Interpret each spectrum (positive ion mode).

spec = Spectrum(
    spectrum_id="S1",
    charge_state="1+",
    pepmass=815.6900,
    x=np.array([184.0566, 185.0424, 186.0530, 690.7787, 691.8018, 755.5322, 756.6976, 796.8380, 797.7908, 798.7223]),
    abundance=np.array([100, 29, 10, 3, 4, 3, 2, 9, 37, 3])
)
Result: Best ion formula, uncertain: C47H94N2O6P+. What was isolated is the M+2 isotope of that ion. Eluted at 23.1 min.

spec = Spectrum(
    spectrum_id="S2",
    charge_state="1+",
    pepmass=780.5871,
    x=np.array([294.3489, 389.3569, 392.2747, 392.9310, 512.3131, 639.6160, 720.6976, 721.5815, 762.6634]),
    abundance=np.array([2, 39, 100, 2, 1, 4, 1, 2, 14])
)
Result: Best ion formula, uncertain: C45H83NO7P+. Eluted at 22.8 min.

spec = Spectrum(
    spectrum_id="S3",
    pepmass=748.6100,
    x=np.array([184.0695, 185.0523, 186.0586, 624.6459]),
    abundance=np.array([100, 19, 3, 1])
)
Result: Best ion formula, uncertain: C42H85NO7P+. What was isolated is the M+2 isotope of that ion. Eluted at 21.6 min.

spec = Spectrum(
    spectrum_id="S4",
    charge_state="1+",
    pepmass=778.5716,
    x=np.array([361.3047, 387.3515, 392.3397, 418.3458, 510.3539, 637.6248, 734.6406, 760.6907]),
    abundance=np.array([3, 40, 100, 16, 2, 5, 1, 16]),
    ann=["", "", "", "C30H44N+", "", "", "", ""]
)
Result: Ion formula C45H81NO7P+; adduct and structure open. Class: Glycerophospholipids. A better scan would help confirm this. Estimated probability 0.98. Eluted at 22.0 min.

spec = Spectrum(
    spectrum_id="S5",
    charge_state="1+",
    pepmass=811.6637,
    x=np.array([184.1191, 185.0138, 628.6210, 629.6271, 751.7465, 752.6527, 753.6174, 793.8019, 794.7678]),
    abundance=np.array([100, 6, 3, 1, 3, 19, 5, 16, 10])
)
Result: Best ion formula, uncertain: C47H92N2O6P+. A better scan would help confirm this. Eluted at 22.2 min.

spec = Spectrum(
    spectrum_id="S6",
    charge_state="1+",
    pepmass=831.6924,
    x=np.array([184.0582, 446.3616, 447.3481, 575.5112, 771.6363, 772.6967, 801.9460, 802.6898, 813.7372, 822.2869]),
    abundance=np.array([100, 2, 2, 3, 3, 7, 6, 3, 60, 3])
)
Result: Best ion formula, uncertain: C47H96N2O7P+. A better scan would help confirm this. Eluted at 22.7 min.

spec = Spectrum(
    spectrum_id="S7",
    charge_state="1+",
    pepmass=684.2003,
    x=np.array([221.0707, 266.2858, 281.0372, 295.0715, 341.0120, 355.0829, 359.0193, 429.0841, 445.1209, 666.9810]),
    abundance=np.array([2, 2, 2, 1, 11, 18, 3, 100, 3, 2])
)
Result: Reads as siloxane background ion. A better scan would help confirm this. Estimated probability 0.93. Eluted at 21.8 min.

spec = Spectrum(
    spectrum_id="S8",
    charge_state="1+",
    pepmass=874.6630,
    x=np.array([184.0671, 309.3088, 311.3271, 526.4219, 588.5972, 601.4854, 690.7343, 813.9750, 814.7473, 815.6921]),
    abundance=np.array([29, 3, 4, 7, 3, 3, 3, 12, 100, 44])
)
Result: Best ion formula, uncertain: C52H93NO7P+. A better scan would help confirm this. Some main peaks are unassigned, so the spectrum may be mixed. Eluted at 23.0 min.

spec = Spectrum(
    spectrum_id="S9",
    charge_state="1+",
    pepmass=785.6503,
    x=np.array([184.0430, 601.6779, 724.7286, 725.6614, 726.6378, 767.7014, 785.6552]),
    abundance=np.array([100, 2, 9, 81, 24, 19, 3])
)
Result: Probably SM 40:2;O2, C45H89N2O6P, as [M+H]+. Estimated probability 0.84. Eluted at 22.6 min.

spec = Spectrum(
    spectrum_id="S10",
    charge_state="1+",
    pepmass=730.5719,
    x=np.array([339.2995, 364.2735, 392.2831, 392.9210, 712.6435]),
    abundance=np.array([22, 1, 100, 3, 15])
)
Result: Best ion formula, uncertain: C41H81NO7P+. Class: Glycerophospholipids. A better scan would help confirm this. Estimated probability 0.84. Eluted at 23.0 min.

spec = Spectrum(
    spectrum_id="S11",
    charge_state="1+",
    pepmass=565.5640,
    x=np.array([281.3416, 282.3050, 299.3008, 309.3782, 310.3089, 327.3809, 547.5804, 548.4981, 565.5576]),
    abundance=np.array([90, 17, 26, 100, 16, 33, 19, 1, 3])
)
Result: Ion formula C36H73N2O2+; adduct and structure open. A better scan would help confirm this. Some main peaks are unassigned, so the spectrum may be mixed. Eluted at 22.9 min.

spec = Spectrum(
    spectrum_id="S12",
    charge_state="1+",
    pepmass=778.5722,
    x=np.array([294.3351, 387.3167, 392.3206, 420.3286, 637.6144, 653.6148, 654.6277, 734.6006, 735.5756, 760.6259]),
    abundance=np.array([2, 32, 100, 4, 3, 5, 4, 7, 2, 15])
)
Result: Ion formula C45H81NO7P+; adduct and structure open. Class: Glycerophospholipids. A better scan would help confirm this. Estimated probability 0.98. Eluted at 22.4 min.

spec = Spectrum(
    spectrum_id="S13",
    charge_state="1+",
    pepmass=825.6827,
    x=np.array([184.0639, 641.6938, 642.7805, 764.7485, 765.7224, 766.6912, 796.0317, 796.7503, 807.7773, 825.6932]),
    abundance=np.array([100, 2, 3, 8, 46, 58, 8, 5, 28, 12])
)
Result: Ion formula C48H94N2O6P+; adduct and structure open. A better scan would help confirm this. Eluted at 22.9 min.

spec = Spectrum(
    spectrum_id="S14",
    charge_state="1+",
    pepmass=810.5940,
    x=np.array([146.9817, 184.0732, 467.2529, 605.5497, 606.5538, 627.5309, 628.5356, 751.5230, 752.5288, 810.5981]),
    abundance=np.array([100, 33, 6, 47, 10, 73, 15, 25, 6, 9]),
    ann=["C2H5NaO4P+", "", "C23H41NaO6P+", "C39H73O4+", "", "", "", "C41H77NaO8P+ (loss of C3H9N)", "", "C44H86NNaO8P+ (precursor)"]
)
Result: Ion formula C44H86NNaO8P+; adduct and structure open. A better scan would help confirm this. Estimated probability 0.92. Eluted at 22.1 min.

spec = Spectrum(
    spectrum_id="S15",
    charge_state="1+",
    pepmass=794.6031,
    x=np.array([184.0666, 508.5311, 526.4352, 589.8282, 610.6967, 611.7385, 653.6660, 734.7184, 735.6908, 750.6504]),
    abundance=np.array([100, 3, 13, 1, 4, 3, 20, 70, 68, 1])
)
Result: Best ion formula, uncertain: C46H85NO7P+. Some main peaks are unassigned, so the spectrum may be mixed. Eluted at 21.7 min.

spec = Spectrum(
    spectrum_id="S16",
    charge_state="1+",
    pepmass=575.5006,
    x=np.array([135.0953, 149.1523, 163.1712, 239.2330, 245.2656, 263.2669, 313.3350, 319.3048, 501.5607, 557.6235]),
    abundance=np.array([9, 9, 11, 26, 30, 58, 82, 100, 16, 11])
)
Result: Best ion formula, uncertain: C37H67O4+. A better scan would help confirm this. Some main peaks are unassigned, so the spectrum may be mixed. Eluted at 22.4 min.

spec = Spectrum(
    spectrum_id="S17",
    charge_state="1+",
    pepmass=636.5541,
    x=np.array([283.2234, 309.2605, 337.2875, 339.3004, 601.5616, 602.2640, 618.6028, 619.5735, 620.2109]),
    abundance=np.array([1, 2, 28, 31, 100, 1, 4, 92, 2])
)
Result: Reads as inorganic or metal-containing ion. Estimated probability 0.80. Eluted at 22.5 min.

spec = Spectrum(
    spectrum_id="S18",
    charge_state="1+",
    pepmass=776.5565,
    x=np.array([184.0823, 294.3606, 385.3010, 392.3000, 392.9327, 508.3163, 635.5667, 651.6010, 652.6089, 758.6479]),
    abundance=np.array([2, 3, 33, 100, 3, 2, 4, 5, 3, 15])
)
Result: Best ion formula, uncertain: C45H79NO7P+. A better scan would help confirm this. Eluted at 21.5 min.

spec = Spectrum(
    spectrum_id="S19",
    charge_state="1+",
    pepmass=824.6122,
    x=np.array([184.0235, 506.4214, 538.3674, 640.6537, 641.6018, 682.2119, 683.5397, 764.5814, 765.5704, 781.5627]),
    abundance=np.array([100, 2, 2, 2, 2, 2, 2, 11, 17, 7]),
    ann=["C7H6NO5+", "", "", "", "", "", "", "", "", ""]
)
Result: Best ion formula, uncertain: C47H87NO8P+. Eluted at 21.6 min.

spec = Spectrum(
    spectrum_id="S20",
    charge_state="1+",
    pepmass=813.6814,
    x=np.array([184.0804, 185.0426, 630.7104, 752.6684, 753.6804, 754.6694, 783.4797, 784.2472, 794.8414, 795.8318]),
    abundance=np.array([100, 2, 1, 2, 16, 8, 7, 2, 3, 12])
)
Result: Best ion formula, uncertain: C47H94N2O6P+. Eluted at 22.7 min.

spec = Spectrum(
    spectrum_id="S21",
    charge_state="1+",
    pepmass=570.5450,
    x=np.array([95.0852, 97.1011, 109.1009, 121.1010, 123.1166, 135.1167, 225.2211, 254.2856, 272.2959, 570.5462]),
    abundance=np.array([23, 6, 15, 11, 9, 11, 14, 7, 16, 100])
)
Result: By mass alone: 135.1167 C10H15+, 123.1166 C9H15+, 121.1010 C9H13+, 109.1009 C8H13+, 97.1011 C7H13+, 95.0852 C7H11+. Eluted at 22.7 min.

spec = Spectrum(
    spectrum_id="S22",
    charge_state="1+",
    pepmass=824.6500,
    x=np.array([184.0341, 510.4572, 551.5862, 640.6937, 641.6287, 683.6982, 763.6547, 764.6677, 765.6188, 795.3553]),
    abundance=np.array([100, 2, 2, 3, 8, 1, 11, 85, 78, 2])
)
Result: Best ion formula, uncertain: C48H91NO7P+. A better scan would help confirm this. Eluted at 22.7 min.

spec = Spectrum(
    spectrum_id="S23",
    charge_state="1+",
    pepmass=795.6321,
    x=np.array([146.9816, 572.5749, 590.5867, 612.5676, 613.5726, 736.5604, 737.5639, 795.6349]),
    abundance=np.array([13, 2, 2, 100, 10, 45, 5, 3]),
    ann=["C2H5NaO4P+", "", "", "", "", "C41H80NNaO6P+ (loss of C3H9N)", "", "C44H89N2NaO6P+ (precursor)"]
)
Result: C44H89N2NaO6P+; most likely C44H89N2O6P as [M+Na]+. No structure assigned. Class: Sphingolipids. Estimated probability 0.78. Eluted at 22.8 min.

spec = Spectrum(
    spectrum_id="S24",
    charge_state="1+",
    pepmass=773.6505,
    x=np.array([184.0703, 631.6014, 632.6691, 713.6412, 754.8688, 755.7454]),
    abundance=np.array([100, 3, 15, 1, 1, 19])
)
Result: Ion formula C44H90N2O6P+; adduct and structure open. A better scan would help confirm this. Eluted at 22.5 min.

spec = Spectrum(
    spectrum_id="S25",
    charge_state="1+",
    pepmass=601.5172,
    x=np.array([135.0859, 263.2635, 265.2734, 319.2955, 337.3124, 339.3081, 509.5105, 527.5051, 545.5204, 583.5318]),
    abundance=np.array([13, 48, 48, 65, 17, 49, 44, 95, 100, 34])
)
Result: Best ion formula, uncertain: C39H69O4+. Eluted at 22.6 min.

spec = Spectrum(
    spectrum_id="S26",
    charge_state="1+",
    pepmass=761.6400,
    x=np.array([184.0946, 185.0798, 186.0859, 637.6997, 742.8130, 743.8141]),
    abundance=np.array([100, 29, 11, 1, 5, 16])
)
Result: Best ion formula, uncertain: C43H88N2O6P+. What was isolated is the M+2 isotope of that ion. Eluted at 22.2 min.

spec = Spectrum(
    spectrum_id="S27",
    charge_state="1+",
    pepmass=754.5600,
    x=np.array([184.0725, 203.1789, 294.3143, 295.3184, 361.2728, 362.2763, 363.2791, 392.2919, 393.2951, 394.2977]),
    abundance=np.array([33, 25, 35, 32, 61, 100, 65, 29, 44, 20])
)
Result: No confident match or formula. Eluted at 21.9 min.

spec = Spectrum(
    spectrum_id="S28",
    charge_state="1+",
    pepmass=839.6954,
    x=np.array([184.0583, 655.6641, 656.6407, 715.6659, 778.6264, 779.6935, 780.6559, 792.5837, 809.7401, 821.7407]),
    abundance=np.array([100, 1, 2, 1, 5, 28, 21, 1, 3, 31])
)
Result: Best ion formula, uncertain: C49H96N2O6P+. A better scan would help confirm this. Some main peaks are unassigned, so the spectrum may be mixed. Eluted at 23.4 min.

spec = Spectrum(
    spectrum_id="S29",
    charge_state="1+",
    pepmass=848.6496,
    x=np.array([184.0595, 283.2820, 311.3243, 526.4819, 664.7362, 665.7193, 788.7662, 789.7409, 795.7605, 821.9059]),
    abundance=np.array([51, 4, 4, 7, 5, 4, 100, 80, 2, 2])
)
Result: Best ion formula, uncertain: C50H91NO7P+. A better scan would help confirm this. Some main peaks are unassigned, so the spectrum may be mixed. Eluted at 22.8 min.

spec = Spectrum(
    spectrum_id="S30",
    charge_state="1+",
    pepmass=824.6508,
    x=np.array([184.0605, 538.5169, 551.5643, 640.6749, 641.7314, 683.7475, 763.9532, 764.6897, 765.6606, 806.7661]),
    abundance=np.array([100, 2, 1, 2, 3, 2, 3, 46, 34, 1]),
    ann=["C8H10NO4+", "", "", "", "", "", "", "", "", ""]
)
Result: Tentatively the lipid PC O-40:4 (C48H90NO7P, [M+H]+). A better scan would help confirm this. Estimated probability 0.64. Eluted at 23.1 min.

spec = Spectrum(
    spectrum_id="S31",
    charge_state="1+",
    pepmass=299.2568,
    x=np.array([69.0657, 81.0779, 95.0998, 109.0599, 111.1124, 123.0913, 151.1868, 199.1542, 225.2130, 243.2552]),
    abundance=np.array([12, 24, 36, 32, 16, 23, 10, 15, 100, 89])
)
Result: Ion formula C18H35O3+; adduct and structure open. A better scan would help confirm this. Some main peaks are unassigned, so the spectrum may be mixed. Eluted at 22.8 min.

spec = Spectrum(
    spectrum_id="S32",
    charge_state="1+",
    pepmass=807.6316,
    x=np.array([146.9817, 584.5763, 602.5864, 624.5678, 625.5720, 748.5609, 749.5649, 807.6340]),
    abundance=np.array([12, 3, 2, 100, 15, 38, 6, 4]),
    ann=["C2H5NaO4P+", "", "", "", "", "C42H80NNaO6P+ (loss of C3H9N)", "", "C45H89N2NaO6P+ (precursor)"]
)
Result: Tentatively the lipid SM 40:2;O2 (C45H89N2O6P, [M+Na]+). Estimated probability 0.50. Eluted at 22.3 min.

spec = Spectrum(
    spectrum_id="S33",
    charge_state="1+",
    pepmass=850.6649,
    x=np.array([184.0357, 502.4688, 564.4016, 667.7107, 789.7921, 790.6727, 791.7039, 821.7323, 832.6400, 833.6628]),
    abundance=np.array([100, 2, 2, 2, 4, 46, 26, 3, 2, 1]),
    ann=["C4H11NO5P+", "", "", "", "", "", "", "", "", ""]
)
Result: Probably PC O-42:5, C50H92NO7P, as [M+H]+. A better scan would help confirm this. Estimated probability 0.75. Eluted at 23.1 min.

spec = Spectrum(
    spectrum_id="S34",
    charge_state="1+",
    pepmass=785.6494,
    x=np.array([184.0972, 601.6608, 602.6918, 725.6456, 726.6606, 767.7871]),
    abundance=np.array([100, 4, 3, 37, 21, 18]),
    ann=["C9H14NO3+", "C43H85+ (loss of C2H5N2O6P)", "", "", "", ""]
)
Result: Probably SM 40:2;O2, C45H89N2O6P, as [M+H]+. Estimated probability 0.76. Eluted at 22.0 min.

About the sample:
Sample origin: Homo sapiens
Instrument: LTQ Velos ETD
This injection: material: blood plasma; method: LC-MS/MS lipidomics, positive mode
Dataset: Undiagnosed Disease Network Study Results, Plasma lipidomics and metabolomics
